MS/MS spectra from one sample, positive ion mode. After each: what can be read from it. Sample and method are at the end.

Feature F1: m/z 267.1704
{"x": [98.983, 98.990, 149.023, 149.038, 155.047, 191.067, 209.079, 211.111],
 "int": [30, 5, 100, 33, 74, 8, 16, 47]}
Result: Best ion formula, uncertain: C12H28O4P+. A better scan would help confirm this. Some main peaks are unassigned, so the spectrum may be mixed. Elutes at 1.1 min.

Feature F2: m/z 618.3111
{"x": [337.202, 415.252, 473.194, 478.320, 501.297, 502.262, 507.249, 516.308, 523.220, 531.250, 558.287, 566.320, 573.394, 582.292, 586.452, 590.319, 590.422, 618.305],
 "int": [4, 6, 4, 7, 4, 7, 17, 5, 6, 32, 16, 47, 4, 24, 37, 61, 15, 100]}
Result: Precursor loses CO to 590.319, 2 H2O to 582.292. Formula: undetermined. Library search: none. Elutes at 1.3 min.

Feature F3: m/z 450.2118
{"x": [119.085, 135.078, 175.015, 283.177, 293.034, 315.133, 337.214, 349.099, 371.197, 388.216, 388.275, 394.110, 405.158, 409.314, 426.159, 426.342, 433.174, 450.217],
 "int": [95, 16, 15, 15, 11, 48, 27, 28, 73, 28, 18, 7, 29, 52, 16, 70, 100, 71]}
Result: Candidate ion formulas, none certain: C24H33KN3O3+, score 0.53. If right, neutral C24H33N3O3, [M+K]+. If C24H33KN3O3+: fragment formulas: 405.158 C22H26KN2O3+, 388.216 C23H31KN3+, 175.015 C8H8KO2+, 119.085 C9H11+. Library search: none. Elutes at 1.0 min.

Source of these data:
Organism: Homo sapiens
Material: plasma
Study: Metabolomics Workbench ST000668 - GNPS - Diet manipulation on the lipidome
Accession: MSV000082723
